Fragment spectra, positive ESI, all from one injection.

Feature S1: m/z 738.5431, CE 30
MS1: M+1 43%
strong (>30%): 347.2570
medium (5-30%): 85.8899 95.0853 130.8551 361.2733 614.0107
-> Ion formula probably C42H77NO7P+. Class: Glycerophospholipids. Retention 824 s.
Peaks: 361.2733: C23H37O3+; 347.2570: C22H35O3+; 95.0853: C7H11+

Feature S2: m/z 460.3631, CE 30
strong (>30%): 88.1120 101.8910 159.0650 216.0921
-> Composition C25H50NO6+; not identified further. A better scan would help confirm this. The spectrum may be mixed. Retention 824 s.
Peaks: 159.0650: C7H11O4+

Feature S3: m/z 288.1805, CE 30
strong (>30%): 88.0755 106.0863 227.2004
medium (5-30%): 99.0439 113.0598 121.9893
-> Composition C14H26NO5+; not identified further. A better scan would help confirm this. The spectrum may be mixed. Retention 825 s.
Peaks: 113.0598: C6H9O2+; 106.0863: C4H12NO2+; 99.0439: C5H7O2+; 88.0755: C4H10NO+

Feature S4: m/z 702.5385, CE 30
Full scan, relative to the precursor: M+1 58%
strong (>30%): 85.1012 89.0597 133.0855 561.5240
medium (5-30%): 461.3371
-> Small ions: 133.0855 C6H13O3+, 89.0597 C4H9O2+, 85.1012 C6H13+. Possible markers: 133.0855 (polyethylene glycol unit), 89.0597 (polyethylene glycol unit). Retention 825 s.

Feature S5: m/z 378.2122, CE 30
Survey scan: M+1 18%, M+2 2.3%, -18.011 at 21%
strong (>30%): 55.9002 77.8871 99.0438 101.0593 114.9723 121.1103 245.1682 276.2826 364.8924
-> Ion formula probably C17H32NO8+. A better scan would help confirm this. Much of the strong signal is not assigned to this ion. Retention 825 s.

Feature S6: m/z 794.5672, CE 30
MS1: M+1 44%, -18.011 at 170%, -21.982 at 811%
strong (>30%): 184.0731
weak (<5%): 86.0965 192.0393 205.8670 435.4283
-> Ion C45H81NO8P+, likely [M+H]+ of C45H80NO8P; structure open. Class: Glycerophospholipids. A better scan would help confirm this. Retention 825 s.
Peaks: 184.0731: C5H15NO4P+

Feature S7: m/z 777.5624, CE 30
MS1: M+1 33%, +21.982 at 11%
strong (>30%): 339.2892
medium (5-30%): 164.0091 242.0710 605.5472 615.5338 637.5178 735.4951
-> Composition C45H79NO7P+; not identified further. Class: Glycerophospholipids. The selected precursor is its M+1 isotope peak. Retention 825 s.

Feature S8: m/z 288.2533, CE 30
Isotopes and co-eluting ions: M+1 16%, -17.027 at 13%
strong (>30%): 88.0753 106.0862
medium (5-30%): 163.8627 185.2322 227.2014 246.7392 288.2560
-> Ion C16H34NO3+, likely [M+H]+ of C16H33NO3; structure open. A better scan would help confirm this. Retention 825 s.
Peaks: 288.2560: precursor; 106.0862: C4H12NO2+; 88.0753: C4H10NO+
Structure candidates for C16H33NO3 [M+H]+, most likely first: Lauryl diethanolamide, CCCCCCCCCCCC(=O)N(CCO)CCO 29%; none of these 71%

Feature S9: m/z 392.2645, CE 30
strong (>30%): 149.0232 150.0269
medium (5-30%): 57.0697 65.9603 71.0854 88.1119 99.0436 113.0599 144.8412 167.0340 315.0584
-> Small ions: 113.0599 C6H9O2+, 99.0436 C5H7O2+, 88.1119 C5H14N+, 71.0854 C5H11+, 57.0697 C4H9+. The spectrum may be mixed. Retention 826 s.

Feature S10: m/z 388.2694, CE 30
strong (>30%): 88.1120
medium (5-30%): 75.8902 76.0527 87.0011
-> Ion formula probably C20H38NO6+. Another ion of the same compound would help confirm this. The spectrum may be mixed. Retention 826 s.
Peaks: 88.1120: C5H14N+

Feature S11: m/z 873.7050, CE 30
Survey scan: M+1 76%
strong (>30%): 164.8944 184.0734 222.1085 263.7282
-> Ion formula probably C49H98N2O8P+. Retention 826 s.

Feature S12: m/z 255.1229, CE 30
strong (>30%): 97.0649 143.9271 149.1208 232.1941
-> Ion formula probably C13H19O5+. A better scan would help confirm this. Much of the strong signal is not assigned to this ion. The spectrum may be mixed. Retention 826 s.

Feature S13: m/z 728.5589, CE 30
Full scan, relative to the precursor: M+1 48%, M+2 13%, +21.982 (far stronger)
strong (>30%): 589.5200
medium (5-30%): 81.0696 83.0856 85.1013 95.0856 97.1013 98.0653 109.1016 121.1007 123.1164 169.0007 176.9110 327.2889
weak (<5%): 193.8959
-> Ion formula probably C41H79NO7P+. Retention 827 s.

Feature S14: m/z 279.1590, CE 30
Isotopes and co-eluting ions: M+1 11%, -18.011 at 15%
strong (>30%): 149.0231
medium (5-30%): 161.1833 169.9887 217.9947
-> Ion formula probably C16H23O4+. Class: Benzene and substituted derivatives. Retention 827 s.
Peaks: 149.0231: C8H5O3+
Structure candidates for C16H22O4 [M+H]+, most likely first: Dibutyl phthalate, CCCCOC(=O)c1ccccc1C(=O)OCCCC 26%; Diisobutyl phthalate, CC(C)COC(=O)c1ccccc1C(=O)OCC(C)C 4%; Octyl hydrogen phthalate, CCCCCCCCOC(=O)c1ccccc1C(=O)O 4%; none of these 66%

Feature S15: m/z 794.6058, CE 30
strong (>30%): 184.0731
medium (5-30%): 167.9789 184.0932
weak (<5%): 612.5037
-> Ion C46H85NO7P+, likely [M+H]+ of C46H84NO7P; structure open. Class: Glycerophospholipids. The spectrum may be mixed. Retention 827 s.
Peaks: 184.0731: C5H15NO4P+

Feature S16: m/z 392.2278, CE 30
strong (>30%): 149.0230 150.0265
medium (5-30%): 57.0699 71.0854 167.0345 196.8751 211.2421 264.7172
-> Ion formula probably C18H34NO8+. This spectrum alone may not be enough to confirm it. The spectrum may be mixed. Retention 827 s.
Peaks: 211.2421: C15H31+; 167.0345: C8H7O4+; 149.0230: C8H5O3+; 71.0854: C5H11+; 57.0699: C4H9+

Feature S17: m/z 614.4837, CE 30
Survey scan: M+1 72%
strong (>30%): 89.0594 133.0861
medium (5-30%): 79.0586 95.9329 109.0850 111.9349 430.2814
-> Ion formula probably C31H68NO10+. Retention 827 s.
Peaks: 133.0861: C6H13O3+; 89.0594: C4H9O2+
Structure candidates for C31H64O10 [M+NH4]+, most likely first: CCCCCCCCCCCCCOCCOCCOCCOCCOCCOCCOCCOCCOCCO 16%; none of these 84%

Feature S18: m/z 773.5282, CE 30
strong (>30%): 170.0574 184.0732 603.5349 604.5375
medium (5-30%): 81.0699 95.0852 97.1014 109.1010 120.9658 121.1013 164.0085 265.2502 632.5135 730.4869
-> Ion formula probably C43H76NNaO7P+. Class: Glycerophospholipids. The selected precursor is its M+1 isotope peak. The spectrum may be mixed. Retention 827 s.

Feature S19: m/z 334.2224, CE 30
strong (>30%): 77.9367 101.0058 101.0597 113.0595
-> Ion formula probably C16H32NO6+. The spectrum may be mixed. Retention 827 s.
Peaks: 113.0595: C6H9O2+; 101.0597: C5H9O2+

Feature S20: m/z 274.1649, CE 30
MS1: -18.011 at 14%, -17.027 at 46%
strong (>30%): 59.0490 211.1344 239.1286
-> Composition C13H24NO5+; not identified further. A better scan would help confirm this. Retention 827 s.

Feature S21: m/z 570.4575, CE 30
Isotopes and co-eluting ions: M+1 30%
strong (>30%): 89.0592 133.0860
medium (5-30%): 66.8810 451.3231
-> Ion C29H64NO9+, likely [M+NH4]+ of C29H60O9; structure open. Class: Organooxygen compounds. A better scan would help confirm this. Retention 827 s.
Peaks: 133.0860: C6H13O3+; 89.0592: C4H9O2+
Structure candidates for C29H60O9 [M+NH4]+, most likely first: CCCCCCCCCCCCCOCCOCCOCCOCCOCCOCCOCCOCCO 29%; CC(C)CCCCCCCCCCOCCOCCOCCOCCOCCOCCOCCOCCO 4%; CCCCCCCCCCCCOCC(C)OCCOCCOCCOCCOCCOCCOCCO 3%; none of these 64%

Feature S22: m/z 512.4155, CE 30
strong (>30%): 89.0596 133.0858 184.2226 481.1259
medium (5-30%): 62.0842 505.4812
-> Ion C26H58NO8+, likely [M+NH4]+ of C26H54O8; structure open. Retention 828 s.
Peaks: 133.0858: C6H13O3+; 89.0596: C4H9O2+
Structure candidates for C26H54O8 [M+NH4]+, most likely first: Dodecylheptaglycol, CCCCCCCCCCCCOCCOCCOCCOCCOCCOCCOCCO 39%; CCCCCCOCCOCCOCCOCCOCCOCCOCCOCCCCCC 6%; CCCCCCCOCCOCCOCCOCCOCCOCCOCCOCCCCC 4%; none of these 51%

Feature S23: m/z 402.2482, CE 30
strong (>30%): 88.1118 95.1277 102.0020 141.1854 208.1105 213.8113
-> Ion formula probably C20H36NO7+. Another ion of the same compound would help confirm this. Much of the strong signal is not assigned to this ion. The spectrum may be mixed. Retention 828 s.

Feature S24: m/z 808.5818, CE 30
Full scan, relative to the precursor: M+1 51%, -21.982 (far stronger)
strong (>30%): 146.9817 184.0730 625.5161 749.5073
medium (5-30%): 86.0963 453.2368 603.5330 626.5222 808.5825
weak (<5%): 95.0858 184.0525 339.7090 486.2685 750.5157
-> Ion C44H84NNaO8P+, likely [M+Na]+ of C44H84NO8P; structure open. Class: Glycerophospholipids. Retention 828 s.
Peaks: 808.5825: precursor; 749.5073: C41H75NaO8P+ loss of C3H9N; 603.5330: C39H71O4+; 453.2368: C22H39NaO6P+; 146.9817: C2H5NaO4P+; 86.0963: C5H12N+

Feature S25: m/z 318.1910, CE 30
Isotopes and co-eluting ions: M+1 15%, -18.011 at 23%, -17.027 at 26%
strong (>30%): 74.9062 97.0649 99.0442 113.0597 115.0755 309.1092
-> Ion formula probably C15H28NO6+. Retention 828 s.
Peaks: 115.0755: C6H11O2+; 113.0597: C6H9O2+; 99.0442: C5H7O2+; 97.0649: C6H9O+

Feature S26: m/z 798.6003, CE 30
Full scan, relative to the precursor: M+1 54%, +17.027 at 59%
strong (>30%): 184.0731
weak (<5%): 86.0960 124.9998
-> Ion formula probably C45H85NO8P+. Class: Glycerophospholipids. Retention 828 s.
Peaks: 184.0731: C5H15NO4P+

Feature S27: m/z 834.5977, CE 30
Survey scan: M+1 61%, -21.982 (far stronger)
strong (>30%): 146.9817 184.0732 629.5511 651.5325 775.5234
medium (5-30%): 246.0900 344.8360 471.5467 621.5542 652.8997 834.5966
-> Ion formula probably C46H86NNaO8P+. Class: Glycerophospholipids. Retention 829 s.
Peaks: 834.5966: precursor; 775.5234: C43H77NaO8P+ loss of C3H9N; 246.0900: C17H12NO+; 146.9817: C2H5NaO4P+

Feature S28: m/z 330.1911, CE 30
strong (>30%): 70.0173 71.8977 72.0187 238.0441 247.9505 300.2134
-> Ion formula probably C16H28NO6+. A better scan would help confirm this. Much of the strong signal is not assigned to this ion. The spectrum may be mixed. Retention 829 s.

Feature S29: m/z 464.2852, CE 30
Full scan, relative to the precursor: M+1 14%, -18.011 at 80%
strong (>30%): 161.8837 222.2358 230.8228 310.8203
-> Ion formula probably C22H42NO9+. Another ion of the same compound would help confirm this. Much of the strong signal is not assigned to this ion. Retention 829 s.

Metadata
Species: Caenorhabditis elegans
Mass spectrometer: Thermo Orbitrap ID-X Tribrid
Sample: method: positive mode lipidomics, C18; time: day 1 adult; genotype: wild type; material: whole worms (day 1 adults); medium: NGM plates with OP50, 51 mM NaCl; chromatography: Reversed phase; Thermo Accucore Vanquish C18+ UHPLC (100 x 2.1mm, 1.5um)
Data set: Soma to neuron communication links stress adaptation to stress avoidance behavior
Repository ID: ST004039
